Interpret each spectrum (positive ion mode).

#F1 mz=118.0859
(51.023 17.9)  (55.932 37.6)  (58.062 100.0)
Ion formula probably C5H12NO2+. This scan alone may not settle the call. Much of the strong signal is not assigned to this ion. Elutes at 6 s.

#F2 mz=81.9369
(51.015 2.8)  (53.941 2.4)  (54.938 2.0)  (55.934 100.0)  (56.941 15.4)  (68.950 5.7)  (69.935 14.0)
Likely inorganic or metal-containing ion. Elutes at 11 s.

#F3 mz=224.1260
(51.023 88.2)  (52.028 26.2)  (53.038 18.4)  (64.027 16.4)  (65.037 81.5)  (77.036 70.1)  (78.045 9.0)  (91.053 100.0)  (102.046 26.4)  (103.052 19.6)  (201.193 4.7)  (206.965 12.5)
Ion formula probably C12H18NO3+. This scan alone may not settle the call. Elutes at 14 s.

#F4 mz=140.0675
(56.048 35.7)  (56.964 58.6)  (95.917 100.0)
Composition C5H11NNaO2+; not identified further. Another ion of the same compound would help confirm this. Much of the strong signal is not assigned to this ion. Elutes at 18 s.

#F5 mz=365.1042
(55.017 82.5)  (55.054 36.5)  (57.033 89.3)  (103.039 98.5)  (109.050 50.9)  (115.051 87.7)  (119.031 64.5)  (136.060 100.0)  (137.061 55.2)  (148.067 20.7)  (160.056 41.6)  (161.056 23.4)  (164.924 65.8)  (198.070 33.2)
Low-mass fragments fit 57.033 C3H5O+, 55.054 C4H7+, 55.017 C3H3O+. Elutes at 21 s.

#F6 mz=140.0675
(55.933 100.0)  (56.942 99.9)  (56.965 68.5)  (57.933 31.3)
Likely inorganic or metal-containing ion. Elutes at 24 s.

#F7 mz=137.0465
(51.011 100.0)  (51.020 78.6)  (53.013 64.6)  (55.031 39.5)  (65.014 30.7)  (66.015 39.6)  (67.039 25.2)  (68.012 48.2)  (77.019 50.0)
[M+H]+ of C5H4N4O; best candidate, uncertain: Allopurinol, Oc1ncnc2n[nH]cc12. Elutes at 28 s.
Ranked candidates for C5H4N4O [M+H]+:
  Allopurinol, Oc1ncnc2n[nH]cc12, p=53%
  none of these, p=47%

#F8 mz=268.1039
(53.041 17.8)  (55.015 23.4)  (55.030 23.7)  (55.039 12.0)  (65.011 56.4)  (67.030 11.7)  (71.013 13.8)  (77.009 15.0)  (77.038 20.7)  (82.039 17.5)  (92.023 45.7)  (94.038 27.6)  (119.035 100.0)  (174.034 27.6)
Main product ions: 94.038 C4H4N3+, 92.023 C4H2N3+. [M+H]+ of C10H13N5O4, probably Adenosine, Nc1ncnc2c1ncn2C1OC(CO)C(O)C1O. Class: Purine nucleosides. Elutes at 30 s.
Ranked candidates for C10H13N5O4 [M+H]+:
  Adenosine, Nc1ncnc2c1ncn2C1OC(CO)C(O)C1O, p=75%
  none of these, p=25%

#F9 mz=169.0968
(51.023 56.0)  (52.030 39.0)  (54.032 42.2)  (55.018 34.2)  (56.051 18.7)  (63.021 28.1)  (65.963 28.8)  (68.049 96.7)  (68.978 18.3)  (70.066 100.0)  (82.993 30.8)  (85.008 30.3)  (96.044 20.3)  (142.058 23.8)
Likely formula C8H12N2O2 ([M+H]+, ion C8H13N2O2+). Elutes at 40 s.
Ranked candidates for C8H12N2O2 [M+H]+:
  CC1CN=C(C2=NCC(C)O2)O1, p=17%
  CCN1C(=O)CN2C(=O)CCC12, p=6%
  (5-pyrrolidin-2-yl-1,2-oxazol-3-yl)methanol, OCc1cc(C2CCCN2)on1 (in silico), p=3%
  none of these, p=74%

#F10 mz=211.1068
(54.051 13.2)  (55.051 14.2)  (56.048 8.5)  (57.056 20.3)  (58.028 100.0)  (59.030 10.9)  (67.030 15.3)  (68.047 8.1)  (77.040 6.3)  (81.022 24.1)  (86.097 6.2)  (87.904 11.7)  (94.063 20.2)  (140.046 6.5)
Ion formula probably C10H15N2O3+. This scan alone may not settle the call. Elutes at 40 s.

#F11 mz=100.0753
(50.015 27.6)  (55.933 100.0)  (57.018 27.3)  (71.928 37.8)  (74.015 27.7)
Ion formula probably C5H10NO+. Much of the strong signal is not assigned to this ion. Elutes at 44 s.

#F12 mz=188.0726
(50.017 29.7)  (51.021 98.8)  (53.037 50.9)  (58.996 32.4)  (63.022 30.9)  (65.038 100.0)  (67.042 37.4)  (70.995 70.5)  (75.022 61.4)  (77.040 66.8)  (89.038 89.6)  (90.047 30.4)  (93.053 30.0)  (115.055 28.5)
Ion formula probably C8H14NO2S+. Another ion of the same compound would help confirm this. Elutes at 45 s.

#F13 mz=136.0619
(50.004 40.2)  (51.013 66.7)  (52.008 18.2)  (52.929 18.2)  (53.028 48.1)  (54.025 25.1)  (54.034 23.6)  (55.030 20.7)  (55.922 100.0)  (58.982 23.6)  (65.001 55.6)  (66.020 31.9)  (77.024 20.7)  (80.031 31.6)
Ion formula probably C5H6N5+. This scan alone may not settle the call. Much of the strong signal is not assigned to this ion. Elutes at 46 s.

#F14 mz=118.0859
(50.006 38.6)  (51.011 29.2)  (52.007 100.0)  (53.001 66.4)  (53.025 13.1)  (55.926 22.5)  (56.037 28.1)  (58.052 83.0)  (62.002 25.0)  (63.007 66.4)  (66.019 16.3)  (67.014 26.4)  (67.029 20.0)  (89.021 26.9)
Ion formula probably C5H12NO2+. This scan alone may not settle the call. Much of the strong signal is not assigned to this ion. Elutes at 47 s.

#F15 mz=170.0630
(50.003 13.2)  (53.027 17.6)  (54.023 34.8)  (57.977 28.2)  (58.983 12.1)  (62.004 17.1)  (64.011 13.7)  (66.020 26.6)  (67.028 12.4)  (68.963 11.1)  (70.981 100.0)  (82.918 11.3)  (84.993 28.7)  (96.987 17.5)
Composition C8H12NOS+; not identified further. This scan alone may not settle the call. Much of the strong signal is not assigned to this ion. Elutes at 48 s.

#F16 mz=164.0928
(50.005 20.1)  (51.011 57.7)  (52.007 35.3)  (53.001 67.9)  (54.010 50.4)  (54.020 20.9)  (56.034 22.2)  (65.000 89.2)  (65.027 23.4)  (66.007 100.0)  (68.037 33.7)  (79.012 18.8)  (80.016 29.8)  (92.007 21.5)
Composition C7H10N5+; not identified further. This scan alone may not settle the call. Much of the strong signal is not assigned to this ion. Elutes at 48 s.

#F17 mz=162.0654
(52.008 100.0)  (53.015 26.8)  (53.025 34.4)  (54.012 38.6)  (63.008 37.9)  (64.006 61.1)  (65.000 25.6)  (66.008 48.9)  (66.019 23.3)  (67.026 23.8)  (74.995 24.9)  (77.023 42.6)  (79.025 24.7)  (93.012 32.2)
Ion formula probably C8H8N3O+. This scan alone may not settle the call. Much of the strong signal is not assigned to this ion. Elutes at 49 s.

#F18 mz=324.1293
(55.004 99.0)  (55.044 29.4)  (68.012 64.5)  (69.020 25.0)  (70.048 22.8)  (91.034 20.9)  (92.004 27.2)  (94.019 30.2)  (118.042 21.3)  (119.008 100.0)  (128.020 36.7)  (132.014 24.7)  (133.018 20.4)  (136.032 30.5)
Likely formula C13H17N5O5 ([M+H]+, ion C13H18N5O5+). This scan alone may not settle the call. Elutes at 53 s.

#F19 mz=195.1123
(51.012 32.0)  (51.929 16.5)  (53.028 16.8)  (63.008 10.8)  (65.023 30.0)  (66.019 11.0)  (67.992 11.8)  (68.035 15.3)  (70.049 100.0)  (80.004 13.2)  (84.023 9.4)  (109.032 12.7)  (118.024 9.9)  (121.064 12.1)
Ion formula probably C10H15N2O2+. This scan alone may not settle the call. Much of the strong signal is not assigned to this ion. Elutes at 53 s.

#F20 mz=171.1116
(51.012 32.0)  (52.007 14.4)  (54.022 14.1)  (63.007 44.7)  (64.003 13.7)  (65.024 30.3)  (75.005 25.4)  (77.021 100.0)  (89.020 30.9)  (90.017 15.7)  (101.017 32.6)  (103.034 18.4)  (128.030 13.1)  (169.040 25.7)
Ion formula probably C8H15N2O2+. This scan alone may not settle the call. Much of the strong signal is not assigned to this ion. Elutes at 53 s.

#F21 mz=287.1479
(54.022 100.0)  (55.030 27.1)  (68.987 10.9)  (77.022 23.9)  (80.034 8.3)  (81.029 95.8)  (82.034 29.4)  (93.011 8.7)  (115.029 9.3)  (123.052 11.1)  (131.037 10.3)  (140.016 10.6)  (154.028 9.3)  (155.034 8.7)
Low-mass fragments fit 77.022 C2H5O3+, 55.030 C2H3N2+. Elutes at 54 s.

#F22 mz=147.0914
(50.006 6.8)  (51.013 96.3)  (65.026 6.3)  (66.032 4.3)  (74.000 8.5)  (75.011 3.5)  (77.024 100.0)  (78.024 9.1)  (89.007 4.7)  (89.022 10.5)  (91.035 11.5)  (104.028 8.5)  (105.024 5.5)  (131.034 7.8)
Composition C9H11N2+; not identified further. Another ion of the same compound would help confirm this. Much of the strong signal is not assigned to this ion. Elutes at 54 s.

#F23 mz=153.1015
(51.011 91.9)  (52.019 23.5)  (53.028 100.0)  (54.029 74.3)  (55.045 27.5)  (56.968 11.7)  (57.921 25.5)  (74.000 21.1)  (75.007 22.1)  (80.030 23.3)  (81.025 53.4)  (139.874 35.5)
Ion formula probably C8H13N2O+. This scan alone may not settle the call. Much of the strong signal is not assigned to this ion. Elutes at 55 s.

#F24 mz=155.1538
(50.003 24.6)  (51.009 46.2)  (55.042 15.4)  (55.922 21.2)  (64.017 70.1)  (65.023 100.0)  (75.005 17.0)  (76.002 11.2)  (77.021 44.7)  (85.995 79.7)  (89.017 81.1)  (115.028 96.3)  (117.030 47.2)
Ion formula probably C9H19N2+. This scan alone may not settle the call. Much of the strong signal is not assigned to this ion. Elutes at 56 s.

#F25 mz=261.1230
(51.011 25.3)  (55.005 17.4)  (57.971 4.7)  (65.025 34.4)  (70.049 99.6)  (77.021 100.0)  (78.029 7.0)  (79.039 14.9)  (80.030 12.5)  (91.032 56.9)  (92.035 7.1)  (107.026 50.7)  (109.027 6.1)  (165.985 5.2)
Composition C14H17N2O3+; not identified further. This scan alone may not settle the call. Much of the strong signal is not assigned to this ion. Elutes at 56 s.

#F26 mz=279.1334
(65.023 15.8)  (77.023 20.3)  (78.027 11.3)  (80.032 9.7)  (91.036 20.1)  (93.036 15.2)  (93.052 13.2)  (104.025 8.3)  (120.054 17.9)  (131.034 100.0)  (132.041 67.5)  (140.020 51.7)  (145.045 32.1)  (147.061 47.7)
[M+H]+ of C14H18N2O4, probably alpha-ribazole, Cc1cc2ncn(C3OC(CO)C(O)C3O)c2cc1C. This scan alone may not settle the call. Elutes at 57 s.
Ranked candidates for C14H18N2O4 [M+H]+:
  alpha-ribazole, Cc1cc2ncn(C3OC(CO)C(O)C3O)c2cc1C, p=72%
  2-(5,6-dimethylbenzimidazol-1-yl)oxane-3,4,5-triol, Cc1cc2ncn(C3OCC(O)C(O)C3O)c2cc1C, p=4%
  none of these, p=24%

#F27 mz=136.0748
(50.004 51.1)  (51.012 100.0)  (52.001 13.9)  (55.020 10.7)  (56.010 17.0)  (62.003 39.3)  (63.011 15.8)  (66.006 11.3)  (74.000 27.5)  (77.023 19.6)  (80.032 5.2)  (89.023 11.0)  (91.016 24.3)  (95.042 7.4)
Ion formula probably C8H10NO+. This scan alone may not settle the call. Much of the strong signal is not assigned to this ion. Elutes at 57 s.

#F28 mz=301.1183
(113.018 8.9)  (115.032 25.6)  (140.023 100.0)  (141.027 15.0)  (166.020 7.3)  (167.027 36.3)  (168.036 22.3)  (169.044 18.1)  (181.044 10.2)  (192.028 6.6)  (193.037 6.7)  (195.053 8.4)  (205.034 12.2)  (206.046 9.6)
Composition C16H17N2O4+; not identified further. This scan alone may not settle the call. Much of the strong signal is not assigned to this ion. Elutes at 58 s.

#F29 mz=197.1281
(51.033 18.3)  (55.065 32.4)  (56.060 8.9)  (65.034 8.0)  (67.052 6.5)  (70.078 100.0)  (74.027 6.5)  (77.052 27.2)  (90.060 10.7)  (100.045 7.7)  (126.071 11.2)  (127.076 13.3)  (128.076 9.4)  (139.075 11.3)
Likely formula C10H16N2O2 ([M+H]+, ion C10H17N2O2+). This scan alone may not settle the call. Elutes at 60 s.

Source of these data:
Organism or sample type: Antarctic bacteria
MS platform: Agilent QTOF
Sample metadata: medium: YES
Study: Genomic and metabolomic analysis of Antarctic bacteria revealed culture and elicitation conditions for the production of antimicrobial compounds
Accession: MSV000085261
